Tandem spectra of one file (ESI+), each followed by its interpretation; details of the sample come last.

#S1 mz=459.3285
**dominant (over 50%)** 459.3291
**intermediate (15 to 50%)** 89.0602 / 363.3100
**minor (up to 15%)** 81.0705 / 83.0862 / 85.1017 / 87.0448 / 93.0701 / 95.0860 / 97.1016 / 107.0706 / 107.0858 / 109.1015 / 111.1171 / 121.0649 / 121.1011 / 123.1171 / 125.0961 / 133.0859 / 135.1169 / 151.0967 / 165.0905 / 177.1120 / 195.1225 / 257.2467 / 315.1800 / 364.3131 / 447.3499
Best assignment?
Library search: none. Formula: undetermined. Low-mass fragments fit 109.1015 C8H13+, 107.0858 C8H11+, 107.0706 C4H11O3+, 97.1016 C7H13+, 95.0860 C7H11+, 89.0602 C4H9O2+, 85.1017 C6H13+, 81.0705 C6H9+. Possible markers: 89.0602 (polyethylene glycol unit). Eluted at 5.4 min.

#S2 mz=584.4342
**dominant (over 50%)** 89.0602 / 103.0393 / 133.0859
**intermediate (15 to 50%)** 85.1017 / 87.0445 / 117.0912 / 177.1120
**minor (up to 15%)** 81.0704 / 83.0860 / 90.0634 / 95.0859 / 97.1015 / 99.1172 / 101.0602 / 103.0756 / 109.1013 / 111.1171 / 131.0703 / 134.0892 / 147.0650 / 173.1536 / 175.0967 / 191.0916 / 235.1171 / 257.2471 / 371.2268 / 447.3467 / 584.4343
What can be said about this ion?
Tentatively CCCCCCCCCCCCCOCCOCCOCCOCCOCCOCCOCCOCC(=O)O or a related isomer (C29H58O10, [M+NH4]+). Class: Carboxylic acids and derivatives. (p = 0.51). Eluted at 5.6 min.
Candidates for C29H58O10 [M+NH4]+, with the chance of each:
- 0.41 CCCCCCCCCCCCCOCCOCCOCCOCCOCCOCCOCCOCC(=O)O
- 0.59 not listed
Peak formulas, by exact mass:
- m/z 81.0704 C6H9+
- m/z 83.0860 C6H11+
- m/z 85.1017 C6H13+
- m/z 87.0445 C4H7O2+
- m/z 89.0602 C4H9O2+
- m/z 95.0859 C7H11+
- m/z 97.1015 C7H13+
- m/z 99.1172 C7H15+
- m/z 101.0602 C5H9O2+
- m/z 103.0393 C4H7O3+
- m/z 103.0756 C5H11O2+
- m/z 109.1013 C8H13+
- m/z 111.1171 C8H15+
- m/z 117.0912 C6H13O2+
- m/z 131.0703 C6H11O3+
- m/z 147.0650 C6H11O4+
- m/z 173.1536 C10H21O2+
- m/z 177.1120 C8H17O4+
- m/z 235.1171 C10H19O6+
- m/z 371.2268 C16H35O9+
- m/z 584.4343 C29H62NO10+ (precursor)

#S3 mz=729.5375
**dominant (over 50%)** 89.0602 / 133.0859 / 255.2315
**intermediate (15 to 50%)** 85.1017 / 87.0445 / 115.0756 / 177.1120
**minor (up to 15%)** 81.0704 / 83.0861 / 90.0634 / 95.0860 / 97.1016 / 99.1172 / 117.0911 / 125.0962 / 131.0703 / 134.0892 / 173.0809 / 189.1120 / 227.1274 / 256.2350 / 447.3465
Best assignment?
Ion formula probably C37H77O13+. This ion alone may not settle the call. (p = 0.63). Eluted at 5.6 min.
Peak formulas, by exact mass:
- m/z 83.0861 C6H11+
- m/z 85.1017 C6H13+
- m/z 87.0445 C4H7O2+
- m/z 89.0602 C4H9O2+
- m/z 97.1016 C7H13+
- m/z 115.0756 C6H11O2+
- m/z 117.0911 C6H13O2+
- m/z 125.0962 C8H13O+
- m/z 131.0703 C6H11O3+
- m/z 177.1120 C8H17O4+
- m/z 227.1274 C12H19O4+
- m/z 255.2315 C16H31O2+

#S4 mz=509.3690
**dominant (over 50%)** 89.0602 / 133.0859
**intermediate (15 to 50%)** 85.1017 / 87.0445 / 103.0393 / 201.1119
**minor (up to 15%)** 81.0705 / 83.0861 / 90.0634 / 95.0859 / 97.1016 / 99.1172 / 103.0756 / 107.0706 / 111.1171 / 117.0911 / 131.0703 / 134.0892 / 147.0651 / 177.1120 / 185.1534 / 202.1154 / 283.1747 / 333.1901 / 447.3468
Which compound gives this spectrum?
Ion formula probably C26H53O9+. (p = 0.67). Eluted at 5.5 min.
Peak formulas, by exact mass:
- m/z 83.0861 C6H11+
- m/z 85.1017 C6H13+
- m/z 87.0445 C4H7O2+
- m/z 89.0602 C4H9O2+
- m/z 97.1016 C7H13+
- m/z 103.0393 C4H7O3+
- m/z 103.0756 C5H11O2+
- m/z 111.1171 C8H15+
- m/z 117.0911 C6H13O2+
- m/z 131.0703 C6H11O3+
- m/z 177.1120 C8H17O4+
- m/z 201.1119 C10H17O4+

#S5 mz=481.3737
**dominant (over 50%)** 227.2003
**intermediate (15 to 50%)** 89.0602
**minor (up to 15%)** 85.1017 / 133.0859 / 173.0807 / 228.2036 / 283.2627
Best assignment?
Likely formula C25H52O8 ([M+H]+, ion C25H53O8+). Class: Organooxygen compounds. (p = 0.85). Eluted at 5.4 min.
Candidates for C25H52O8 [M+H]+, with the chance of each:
- 0.33 CCCCCCCCCCCOCCOCCOCCOCCOCCOCCOCCO
- 0.67 not listed
Peak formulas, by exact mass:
- m/z 85.1017 C6H13+
- m/z 89.0602 C4H9O2+
- m/z 173.0807 C8H13O4+
- m/z 227.2003 C14H27O2+

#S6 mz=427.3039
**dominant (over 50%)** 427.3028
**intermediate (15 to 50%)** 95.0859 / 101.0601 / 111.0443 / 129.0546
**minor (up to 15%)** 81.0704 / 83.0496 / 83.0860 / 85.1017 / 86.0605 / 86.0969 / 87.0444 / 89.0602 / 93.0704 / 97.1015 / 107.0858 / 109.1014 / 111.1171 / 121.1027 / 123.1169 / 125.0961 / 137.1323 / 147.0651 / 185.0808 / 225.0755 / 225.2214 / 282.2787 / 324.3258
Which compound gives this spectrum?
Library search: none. Formula: undetermined. Low-mass fragments fit 137.1323 C10H17+, 123.1169 C9H15+, 111.1171 C8H15+, 111.0443 C6H7O2+, 109.1014 C8H13+, 107.0858 C8H11+, 101.0601 C5H9O2+, 97.1015 C7H13+, 95.0859 C7H11+, 93.0704 C7H9+, 89.0602 C4H9O2+, 87.0444 C4H7O2+, 86.0969 C5H12N+, 86.0605 C4H8NO+, 85.1017 C6H13+, 83.0860 C6H11+, 83.0496 C5H7O+, 81.0704 C6H9+. Possible markers: 89.0602 (polyethylene glycol unit). Eluted at 5.7 min.

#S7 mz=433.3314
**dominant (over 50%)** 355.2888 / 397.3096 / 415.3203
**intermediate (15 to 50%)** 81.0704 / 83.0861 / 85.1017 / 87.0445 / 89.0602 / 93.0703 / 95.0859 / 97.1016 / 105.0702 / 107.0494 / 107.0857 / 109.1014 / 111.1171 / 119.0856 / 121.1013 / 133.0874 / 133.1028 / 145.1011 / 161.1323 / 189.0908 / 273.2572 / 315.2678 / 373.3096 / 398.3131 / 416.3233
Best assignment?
Ion formula probably C27H45O4+. (p = 0.59). Eluted at 5.7 min.
Peak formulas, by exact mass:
- m/z 81.0704 C6H9+
- m/z 83.0861 C6H11+
- m/z 85.1017 C6H13+
- m/z 87.0445 C4H7O2+
- m/z 93.0703 C7H9+
- m/z 95.0859 C7H11+
- m/z 97.1016 C7H13+
- m/z 105.0702 C8H9+
- m/z 107.0494 C7H7O+
- m/z 107.0857 C8H11+
- m/z 109.1014 C8H13+
- m/z 111.1171 C8H15+
- m/z 119.0856 C9H11+
- m/z 121.1013 C9H13+
- m/z 145.1011 C11H13+
- m/z 161.1323 C12H17+
- m/z 189.0908 C12H13O2+
- m/z 273.2572 C20H33+
- m/z 315.2678 C22H35O+
- m/z 373.3096 C25H41O2+ loss of C2H4O2
- m/z 397.3096 C27H41O2+ loss of 2 H2O
- m/z 415.3203 C27H43O3+ loss of H2O

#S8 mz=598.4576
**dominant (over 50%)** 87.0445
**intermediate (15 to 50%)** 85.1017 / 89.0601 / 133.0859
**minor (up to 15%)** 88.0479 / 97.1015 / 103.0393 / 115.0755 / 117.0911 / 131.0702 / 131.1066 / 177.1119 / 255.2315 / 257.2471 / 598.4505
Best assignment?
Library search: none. Formula: undetermined. Low-mass fragments fit 117.0911 C6H13O2+, 115.0755 C6H11O2+, 89.0601 C4H9O2+, 87.0445 C4H7O2+, 85.1017 C6H13+. Possible markers: 89.0601 (polyethylene glycol unit). Eluted at 5.7 min.

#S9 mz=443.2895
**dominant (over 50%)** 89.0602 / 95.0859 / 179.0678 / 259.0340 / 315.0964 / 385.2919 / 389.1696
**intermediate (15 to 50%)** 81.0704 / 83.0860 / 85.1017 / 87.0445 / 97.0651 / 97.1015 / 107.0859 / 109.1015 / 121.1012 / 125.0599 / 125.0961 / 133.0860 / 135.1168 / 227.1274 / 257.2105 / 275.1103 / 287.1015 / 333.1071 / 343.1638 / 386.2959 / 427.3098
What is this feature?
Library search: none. Formula: undetermined. Low-mass fragments fit 135.1168 C10H15+, 125.0599 C7H9O2+, 121.1012 C9H13+, 109.1015 C8H13+, 107.0859 C8H11+, 97.1015 C7H13+, 97.0651 C6H9O+, 95.0859 C7H11+, 89.0602 C4H9O2+, 87.0445 C4H7O2+, 85.1017 C6H13+, 83.0860 C6H11+, 81.0704 C6H9+. Possible markers: 89.0602 (polyethylene glycol unit). Eluted at 5.5 min.

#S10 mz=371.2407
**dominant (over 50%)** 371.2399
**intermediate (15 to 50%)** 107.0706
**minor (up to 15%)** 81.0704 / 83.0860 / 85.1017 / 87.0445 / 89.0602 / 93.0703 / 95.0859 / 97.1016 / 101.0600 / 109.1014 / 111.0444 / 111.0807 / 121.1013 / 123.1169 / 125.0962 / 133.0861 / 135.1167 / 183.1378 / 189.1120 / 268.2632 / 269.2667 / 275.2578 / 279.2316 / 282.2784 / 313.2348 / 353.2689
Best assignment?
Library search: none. Formula: undetermined. Low-mass fragments fit 135.1167 C10H15+, 123.1169 C9H15+, 121.1013 C9H13+, 111.0807 C7H11O+, 111.0444 C6H7O2+, 109.1014 C8H13+, 107.0706 C4H11O3+, 101.0600 C5H9O2+, 97.1016 C7H13+, 95.0859 C7H11+, 93.0703 C7H9+, 89.0602 C4H9O2+, 87.0445 C4H7O2+, 85.1017 C6H13+, 83.0860 C6H11+, 81.0704 C6H9+. Possible markers: 89.0602 (polyethylene glycol unit). Eluted at 5.3 min.

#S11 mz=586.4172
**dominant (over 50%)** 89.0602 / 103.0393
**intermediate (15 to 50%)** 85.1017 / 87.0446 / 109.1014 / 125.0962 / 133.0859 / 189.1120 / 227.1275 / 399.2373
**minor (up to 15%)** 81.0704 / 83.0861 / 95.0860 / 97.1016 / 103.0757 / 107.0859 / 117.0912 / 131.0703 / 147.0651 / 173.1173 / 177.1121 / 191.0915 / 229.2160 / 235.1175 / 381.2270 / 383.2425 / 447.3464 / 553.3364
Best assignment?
Tentatively CCCCCCCCCC(=O)OCCOCCOCCOCCOCCOCCOCCOCCOCCO (C28H56O11, [M+NH4]+). A better scan would help confirm this. (p = 0.55). Eluted at 5.3 min.
Candidates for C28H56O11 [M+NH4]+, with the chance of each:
- 0.55 CCCCCCCCCC(=O)OCCOCCOCCOCCOCCOCCOCCOCCOCCO
- 0.45 not listed
Peak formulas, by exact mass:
- m/z 81.0704 C6H9+
- m/z 83.0861 C6H11+
- m/z 85.1017 C6H13+
- m/z 87.0446 C4H7O2+
- m/z 89.0602 C4H9O2+
- m/z 95.0860 C7H11+
- m/z 97.1016 C7H13+
- m/z 103.0393 C4H7O3+
- m/z 103.0757 C5H11O2+
- m/z 107.0859 C8H11+
- m/z 109.1014 C8H13+
- m/z 117.0912 C6H13O2+
- m/z 125.0962 C8H13O+
- m/z 131.0703 C6H11O3+
- m/z 147.0651 C6H11O4+
- m/z 173.1173 C9H17O3+
- m/z 177.1121 C8H17O4+
- m/z 189.1120 C9H17O4+
- m/z 191.0915 C8H15O5+
- m/z 227.1275 C12H19O4+
- m/z 229.2160 C14H29O2+
- m/z 235.1175 C10H19O6+

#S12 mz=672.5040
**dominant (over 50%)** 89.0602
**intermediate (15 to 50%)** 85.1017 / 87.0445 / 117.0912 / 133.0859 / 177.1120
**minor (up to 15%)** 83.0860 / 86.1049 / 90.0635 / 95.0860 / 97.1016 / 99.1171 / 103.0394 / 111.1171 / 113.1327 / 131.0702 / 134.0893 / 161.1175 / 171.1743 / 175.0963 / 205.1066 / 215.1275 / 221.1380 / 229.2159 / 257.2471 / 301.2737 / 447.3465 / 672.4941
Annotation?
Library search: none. Formula candidates: C37H70NO9+ 0.76. Assuming C37H70NO9+: assigned ions: 257.2471 C16H33O2+, 229.2159 C14H29O2+, 215.1275 C11H19O4+, 205.1066 C9H17O5+, 171.1743 C11H23O+, 117.0912 C6H13O2+, 113.1327 C8H17+, 111.1171 C8H15+, 99.1171 C7H15+, 97.1016 C7H13+, 87.0445 C4H7O2+, 85.1017 C6H13+, 83.0860 C6H11+. Eluted at 5.7 min.

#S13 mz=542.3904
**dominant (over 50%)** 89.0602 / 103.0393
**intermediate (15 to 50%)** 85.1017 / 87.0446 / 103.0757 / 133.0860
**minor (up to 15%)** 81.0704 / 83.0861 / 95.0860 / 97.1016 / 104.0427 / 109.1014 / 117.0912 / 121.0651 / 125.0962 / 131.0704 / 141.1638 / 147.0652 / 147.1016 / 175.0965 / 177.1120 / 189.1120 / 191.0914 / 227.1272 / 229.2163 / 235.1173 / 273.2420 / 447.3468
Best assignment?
Tentatively CCCCCCCCCCOCCOCCOCCOCCOCCOCCOCCOCC(=O)O or a related isomer (C26H52O10, [M+NH4]+). (p = 0.59). Eluted at 5.3 min.
Candidates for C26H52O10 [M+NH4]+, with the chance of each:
- 0.59 CCCCCCCCCCOCCOCCOCCOCCOCCOCCOCCOCC(=O)O
- 0.41 not listed
Peak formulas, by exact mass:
- m/z 81.0704 C6H9+
- m/z 83.0861 C6H11+
- m/z 85.1017 C6H13+
- m/z 87.0446 C4H7O2+
- m/z 89.0602 C4H9O2+
- m/z 95.0860 C7H11+
- m/z 97.1016 C7H13+
- m/z 103.0393 C4H7O3+
- m/z 103.0757 C5H11O2+
- m/z 109.1014 C8H13+
- m/z 117.0912 C6H13O2+
- m/z 121.0651 C8H9O+
- m/z 125.0962 C8H13O+
- m/z 131.0704 C6H11O3+
- m/z 141.1638 C10H21+
- m/z 147.0652 C6H11O4+
- m/z 147.1016 C7H15O3+
- m/z 175.0965 C8H15O4+
- m/z 177.1120 C8H17O4+
- m/z 189.1120 C9H17O4+
- m/z 191.0914 C8H15O5+
- m/z 227.1272 C12H19O4+
- m/z 229.2163 C14H29O2+
- m/z 235.1173 C10H19O6+
- m/z 273.2420 C16H33O3+

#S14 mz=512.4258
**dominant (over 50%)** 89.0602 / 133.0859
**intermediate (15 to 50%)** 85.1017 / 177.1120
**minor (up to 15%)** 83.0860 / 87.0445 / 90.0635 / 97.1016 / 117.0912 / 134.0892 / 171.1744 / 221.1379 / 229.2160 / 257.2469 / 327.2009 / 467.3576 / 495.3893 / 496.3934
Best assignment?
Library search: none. Formula: undetermined. Low-mass fragments fit 117.0912 C6H13O2+, 89.0602 C4H9O2+, 87.0445 C4H7O2+, 85.1017 C6H13+. Possible markers: 89.0602 (polyethylene glycol unit). Eluted at 5.5 min.

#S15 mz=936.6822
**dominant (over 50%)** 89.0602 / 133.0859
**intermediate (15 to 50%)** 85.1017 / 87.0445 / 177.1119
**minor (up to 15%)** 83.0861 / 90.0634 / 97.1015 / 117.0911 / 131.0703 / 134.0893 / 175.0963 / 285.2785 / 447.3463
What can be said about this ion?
Tentatively CCCCCCCCCCCCCCOCCOCCOCCOCCOCCOCCOCCOCCOCCOCCOCCOCCOCCOCCOCCOCCO or a related isomer (C46H94O17, [M+NH4]+). Class: Organooxygen compounds. (p = 0.52). Eluted at 5.7 min.
Candidates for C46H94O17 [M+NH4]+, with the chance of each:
- 0.41 CCCCCCCCCCCCCCOCCOCCOCCOCCOCCOCCOCCOCCOCCOCCOCCOCCOCCOCCOCCOCCO
- 0.59 not listed
Peak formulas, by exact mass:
- m/z 85.1017 C6H13+
- m/z 87.0445 C4H7O2+
- m/z 89.0602 C4H9O2+
- m/z 97.1015 C7H13+
- m/z 117.0911 C6H13O2+
- m/z 131.0703 C6H11O3+
- m/z 177.1119 C8H17O4+
- m/z 285.2785 C18H37O2+
- m/z 447.3463 C28H47O4+

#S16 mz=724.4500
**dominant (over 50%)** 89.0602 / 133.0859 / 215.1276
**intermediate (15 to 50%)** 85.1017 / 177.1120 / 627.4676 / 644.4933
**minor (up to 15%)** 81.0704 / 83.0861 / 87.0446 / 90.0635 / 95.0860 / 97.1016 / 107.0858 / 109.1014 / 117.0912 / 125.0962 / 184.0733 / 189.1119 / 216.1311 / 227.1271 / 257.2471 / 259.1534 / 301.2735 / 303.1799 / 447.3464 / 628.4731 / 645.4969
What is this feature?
Likely formula C32H66O14S ([M+NH4]+, ion C32H70NO14S+). (p = 0.72). Eluted at 5.5 min.
Candidates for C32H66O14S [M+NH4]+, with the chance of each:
- 0.44 CCCCCCCCCCCCOCCOCCOCCOCCOCCOCCOCCOCCOCCOCCOS(=O)(=O)O
- 0.56 not listed
Peak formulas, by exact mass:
- m/z 81.0704 C6H9+
- m/z 83.0861 C6H11+
- m/z 85.1017 C6H13+
- m/z 87.0446 C4H7O2+
- m/z 89.0602 C4H9O2+
- m/z 95.0860 C7H11+
- m/z 97.1016 C7H13+
- m/z 107.0858 C8H11+
- m/z 109.1014 C8H13+
- m/z 117.0912 C6H13O2+
- m/z 125.0962 C8H13O+
- m/z 177.1120 C8H17O4+
- m/z 189.1119 C9H17O4+
- m/z 215.1276 C11H19O4+
- m/z 227.1271 C12H19O4+
- m/z 257.2471 C16H33O2+
- m/z 259.1534 C13H23O5+
- m/z 301.2735 C18H37O3+
- m/z 303.1799 C15H27O6+
- m/z 627.4676 C32H67O11+ loss of H3NO3S

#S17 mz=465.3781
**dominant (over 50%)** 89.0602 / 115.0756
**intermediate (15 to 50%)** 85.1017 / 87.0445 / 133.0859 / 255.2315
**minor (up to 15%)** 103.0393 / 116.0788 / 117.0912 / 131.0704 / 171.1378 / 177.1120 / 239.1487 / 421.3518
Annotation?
Likely formula C25H52O7 ([M+H]+, ion C25H53O7+). Class: Organooxygen compounds. A better scan would help confirm this. (p = 0.90). Eluted at 5.7 min.
Candidates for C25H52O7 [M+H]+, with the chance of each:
- 0.30 CCCCCCCCCCCCCOCCOCCOCCOCCOCCOCCO
- 0.04 CC(C)CCCCCCCCCCOCCOCCOCCOCCOCCOCCO
- 0.66 not listed
Peak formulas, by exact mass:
- m/z 85.1017 C6H13+
- m/z 87.0445 C4H7O2+
- m/z 103.0393 C4H7O3+
- m/z 115.0756 C6H11O2+
- m/z 171.1378 C10H19O2+
- m/z 239.1487 C10H23O6+
- m/z 255.2315 C16H31O2+
- m/z 421.3518 C23H49O6+ loss of C2H4O

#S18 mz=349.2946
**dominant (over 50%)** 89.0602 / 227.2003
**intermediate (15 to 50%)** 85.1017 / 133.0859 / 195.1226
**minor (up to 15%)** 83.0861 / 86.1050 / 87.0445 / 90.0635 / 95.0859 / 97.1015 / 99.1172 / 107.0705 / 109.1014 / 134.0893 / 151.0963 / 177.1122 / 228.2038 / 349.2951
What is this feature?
Ion formula probably C19H41O5+. (p = 0.76). Eluted at 5.4 min.
Peak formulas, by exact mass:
- m/z 85.1017 C6H13+
- m/z 87.0445 C4H7O2+
- m/z 99.1172 C7H15+
- m/z 107.0705 C4H11O3+
- m/z 151.0963 C6H15O4+
- m/z 195.1226 C8H19O5+
- m/z 349.2951 C19H41O5+ (precursor)

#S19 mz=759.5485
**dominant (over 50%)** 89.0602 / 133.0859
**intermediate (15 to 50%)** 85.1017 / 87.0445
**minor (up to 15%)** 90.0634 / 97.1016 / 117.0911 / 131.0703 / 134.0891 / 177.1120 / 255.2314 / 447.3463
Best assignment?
Likely formula C38H78O14 ([M+H]+, ion C38H79O14+). Class: Organooxygen compounds. (p = 0.81). Eluted at 5.5 min.
Candidates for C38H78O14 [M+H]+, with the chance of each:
- 0.49 CCCCCCCCCCCCOCCOCCOCCOCCOCCOCCOCCOCCOCCOCCOCCOCCOCCO
- 0.51 not listed
Peak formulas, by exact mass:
- m/z 85.1017 C6H13+
- m/z 87.0445 C4H7O2+
- m/z 89.0602 C4H9O2+
- m/z 97.1016 C7H13+
- m/z 117.0911 C6H13O2+
- m/z 131.0703 C6H11O3+
- m/z 177.1120 C8H17O4+
- m/z 255.2314 C16H31O2+

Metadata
Source given for the study: environmental samples
MS platform: Q-Exactive
Preparation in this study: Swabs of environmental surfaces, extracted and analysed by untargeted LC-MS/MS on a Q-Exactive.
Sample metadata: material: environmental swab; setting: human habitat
Project: MS Human Habitat Group 2
